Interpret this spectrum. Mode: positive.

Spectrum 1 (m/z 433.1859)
433.1843:100[C23H29O8+ precursor] 415.1663:26 415.2231:21 369.1678:21 397.2068:18 369.2083:17 157.1015:15[C12H13+] 107.0859:15[C8H11+] 351.1959:14 387.1759:14 121.1014:13[C9H13+] 119.0858:13[C9H11+] 171.1171:13[C13H15+] 309.1487:13[C20H21O3+ (C3H8O5 lost)] 173.0962:12[C12H13O+] 109.0648:12[C7H9O+] 201.0915:12[C13H13O2+] 211.1114:12[C15H15O+] 351.1583:12[C22H23O4+ (CH6O4 lost)] 159.0807:12[C11H11O+] 105.0701:11[C8H9+] 147.1171:11[C11H15+] 135.0807:11[C9H11O+] 145.1014:11[C11H13+] 161.0961:11[C11H13O+] 281.1533:11[C19H21O2+ (C4H8O6 lost)] 199.1120:11[C14H15O+] 165.0915:11[C10H13O2+] 209.1330:10[C16H17+] 355.1921:10 373.1649:10[C21H25O6+ (C2H4O2 lost)] 93.0701:10[C7H9+] 327.1593:10[C20H23O4+ (C3H6O4 lost)] 397.1632:10 133.1014:10[C10H13+] 177.0916:10[C11H13O2+]
Ion C23H29O8+, likely [M+H]+ of C23H28O8; structure open. This scan alone may not settle the call. Elutes at 426 s.

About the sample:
Source given for the study: environmental samples
Mass spectrometer: Q Exactive
Preparation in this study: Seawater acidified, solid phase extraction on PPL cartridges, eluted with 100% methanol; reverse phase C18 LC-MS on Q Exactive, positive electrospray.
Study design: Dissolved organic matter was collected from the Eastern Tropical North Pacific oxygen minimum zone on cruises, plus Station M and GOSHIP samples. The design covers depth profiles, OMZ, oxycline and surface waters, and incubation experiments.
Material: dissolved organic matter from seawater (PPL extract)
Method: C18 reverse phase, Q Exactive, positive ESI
Extract: solid phase extraction (PPL), methanol
Data set: Lab ETNP 2017 and 2018
Tags: DOM, marine metabolomes
MassIVE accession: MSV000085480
